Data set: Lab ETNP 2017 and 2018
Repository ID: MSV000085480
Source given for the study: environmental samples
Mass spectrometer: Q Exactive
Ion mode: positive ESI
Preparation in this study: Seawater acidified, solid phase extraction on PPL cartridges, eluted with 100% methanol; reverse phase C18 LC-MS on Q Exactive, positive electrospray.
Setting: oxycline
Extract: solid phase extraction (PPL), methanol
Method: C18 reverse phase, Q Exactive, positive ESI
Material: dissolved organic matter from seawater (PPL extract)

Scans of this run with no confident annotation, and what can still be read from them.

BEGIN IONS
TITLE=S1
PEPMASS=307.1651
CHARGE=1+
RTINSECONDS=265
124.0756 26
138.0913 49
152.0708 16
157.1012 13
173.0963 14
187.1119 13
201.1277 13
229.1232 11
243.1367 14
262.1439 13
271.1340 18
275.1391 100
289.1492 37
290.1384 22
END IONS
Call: Mass differences fit NH3 to 290.1384, CH4O to 275.1391, CH3NO to 262.1439. Fragments with one fitting formula: 157.1012 C12H13+, 152.0708 C8H10NO2+, 138.0913 C8H12NO+, 124.0756 C7H10NO+.

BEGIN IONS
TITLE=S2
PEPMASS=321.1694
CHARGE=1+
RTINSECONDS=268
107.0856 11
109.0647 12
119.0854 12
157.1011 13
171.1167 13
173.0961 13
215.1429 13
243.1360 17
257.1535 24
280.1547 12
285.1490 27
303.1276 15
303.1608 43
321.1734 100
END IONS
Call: Mass differences fit 2 H2O to 285.1490, CH2O2 + H2O to 257.1535. Fragments with one fitting formula: 171.1167 C13H15+, 157.1011 C12H13+, 119.0854 C9H11+, 109.0647 C7H9O+, 107.0856 C8H11+.

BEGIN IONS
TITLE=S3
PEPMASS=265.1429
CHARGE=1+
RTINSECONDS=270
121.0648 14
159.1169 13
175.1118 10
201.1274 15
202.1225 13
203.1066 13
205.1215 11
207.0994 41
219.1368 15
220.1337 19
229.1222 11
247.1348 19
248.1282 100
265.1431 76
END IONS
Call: Likely formula C15H20O4 ([M+H]+, ion C15H21O4+).

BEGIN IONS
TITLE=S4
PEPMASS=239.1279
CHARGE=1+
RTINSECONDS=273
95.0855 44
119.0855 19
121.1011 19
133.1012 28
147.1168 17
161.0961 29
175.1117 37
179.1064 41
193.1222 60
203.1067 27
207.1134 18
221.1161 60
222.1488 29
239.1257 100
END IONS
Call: Mass differences fit 2 H2O to 203.1067, CH2O2 to 193.1222, C2H4O2 to 179.1064, CH2O2 + H2O to 175.1117. Fragments with one fitting formula: 147.1168 C11H15+, 133.1012 C10H13+, 121.1011 C9H13+, 119.0855 C9H11+, 95.0855 C7H11+.

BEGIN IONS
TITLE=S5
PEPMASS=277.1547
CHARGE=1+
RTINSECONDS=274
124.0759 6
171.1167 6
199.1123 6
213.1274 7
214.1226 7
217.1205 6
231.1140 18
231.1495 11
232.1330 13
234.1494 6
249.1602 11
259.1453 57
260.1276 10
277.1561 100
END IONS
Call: Likely formula C15H20N2O3 ([M+H]+, ion C15H21N2O3+).

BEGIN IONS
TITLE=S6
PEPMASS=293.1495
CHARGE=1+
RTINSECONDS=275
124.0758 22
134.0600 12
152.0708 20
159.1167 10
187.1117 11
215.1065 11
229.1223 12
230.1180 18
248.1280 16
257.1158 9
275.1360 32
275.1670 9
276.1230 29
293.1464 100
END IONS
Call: Mass differences fit NH3 to 276.1230, CH3NO to 248.1280. Fragments with one fitting formula: 159.1167 C12H15+, 152.0708 C8H10NO2+, 124.0758 C7H10NO+.

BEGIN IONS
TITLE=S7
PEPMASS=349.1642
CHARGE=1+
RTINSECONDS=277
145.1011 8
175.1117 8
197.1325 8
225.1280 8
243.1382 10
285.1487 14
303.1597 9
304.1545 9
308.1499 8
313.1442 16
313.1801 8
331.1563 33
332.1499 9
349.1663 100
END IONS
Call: Likely formula C19H24O6 ([M+H]+, ion C19H25O6+). (p = 0.94).
Fragment ions: 145.1011 C11H13+; 175.1117 C12H15O+; 197.1325 C15H17+; 225.1280 C16H17O+; 243.1382 C16H19O2+; 285.1487 C18H21O3+ (CH2O2 + H2O lost); 303.1597 C18H23O4+ (CH2O2 lost); 313.1442 C19H21O4+ (2 H2O lost); 349.1663 precursor

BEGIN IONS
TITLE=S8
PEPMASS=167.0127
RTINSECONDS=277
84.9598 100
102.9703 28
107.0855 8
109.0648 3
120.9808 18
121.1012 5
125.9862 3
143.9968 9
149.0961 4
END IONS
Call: Reads as inorganic or metal-containing ion. (p = 0.80)

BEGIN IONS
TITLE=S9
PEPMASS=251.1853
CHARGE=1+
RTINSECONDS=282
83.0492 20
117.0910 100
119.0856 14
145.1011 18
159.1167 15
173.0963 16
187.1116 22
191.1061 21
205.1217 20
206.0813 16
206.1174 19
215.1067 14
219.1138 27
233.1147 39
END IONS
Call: Likely formula C12H26O5 ([M+H]+, ion C12H27O5+).

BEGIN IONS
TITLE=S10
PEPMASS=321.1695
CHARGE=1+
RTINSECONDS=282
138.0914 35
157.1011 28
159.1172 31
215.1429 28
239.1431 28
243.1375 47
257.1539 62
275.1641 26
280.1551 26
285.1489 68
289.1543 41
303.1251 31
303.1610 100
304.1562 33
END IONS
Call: Mass differences fit 2 H2O to 285.1489, CH2O2 to 275.1641, CH2O2 + H2O to 257.1539, C6H10O5 to 159.1172. Fragments with one fitting formula: 159.1172 C12H15+, 157.1011 C12H13+, 138.0914 C8H12NO+.

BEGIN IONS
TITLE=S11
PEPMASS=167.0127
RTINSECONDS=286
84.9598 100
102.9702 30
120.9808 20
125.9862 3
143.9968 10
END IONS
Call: Reads as inorganic or metal-containing ion. (p = 0.80)

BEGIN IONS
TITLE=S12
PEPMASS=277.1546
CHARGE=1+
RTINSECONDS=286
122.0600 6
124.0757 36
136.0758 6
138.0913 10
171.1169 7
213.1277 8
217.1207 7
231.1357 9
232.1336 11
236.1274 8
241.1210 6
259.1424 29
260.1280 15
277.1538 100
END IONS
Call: Ion formula probably C15H21N2O3+. (p = 0.59).
Fragment ions: 122.0600 C7H8NO+; 124.0757 C7H10NO+; 136.0758 C8H10NO+; 138.0913 C8H12NO+; 171.1169 C13H15+; 232.1336 C14H18NO2+ (CH3NO lost); 236.1274 C13H18NO3+ (C2H3N lost); 260.1280 C15H18NO3+ (NH3 lost); 277.1538 precursor

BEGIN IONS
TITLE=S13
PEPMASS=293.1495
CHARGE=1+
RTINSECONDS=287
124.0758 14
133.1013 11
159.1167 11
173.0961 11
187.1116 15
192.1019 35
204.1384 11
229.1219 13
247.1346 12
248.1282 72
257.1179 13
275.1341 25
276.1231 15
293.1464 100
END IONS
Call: Mass differences fit NH3 to 276.1231, CH3NO to 248.1282. Fragments with one fitting formula: 159.1167 C12H15+, 133.1013 C10H13+, 124.0758 C7H10NO+.

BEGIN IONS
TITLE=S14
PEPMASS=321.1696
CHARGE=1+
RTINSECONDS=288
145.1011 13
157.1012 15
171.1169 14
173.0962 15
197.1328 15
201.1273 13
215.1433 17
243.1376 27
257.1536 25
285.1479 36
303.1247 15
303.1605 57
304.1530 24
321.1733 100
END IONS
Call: Mass differences fit 2 H2O to 285.1479, CH2O2 + H2O to 257.1536. Fragments with one fitting formula: 171.1169 C13H15+, 157.1012 C12H13+, 145.1011 C11H13+.

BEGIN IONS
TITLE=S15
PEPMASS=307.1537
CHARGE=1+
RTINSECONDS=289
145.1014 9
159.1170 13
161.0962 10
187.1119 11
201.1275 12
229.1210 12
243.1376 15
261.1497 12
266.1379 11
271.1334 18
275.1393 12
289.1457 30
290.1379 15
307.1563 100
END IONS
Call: Mass differences fit 2 H2O to 271.1334, CH2O2 + H2O to 243.1376, C6H10O4 to 161.0962, C6H10O5 to 145.1014. Fragments with one fitting formula: 159.1170 C12H15+, 145.1014 C11H13+.
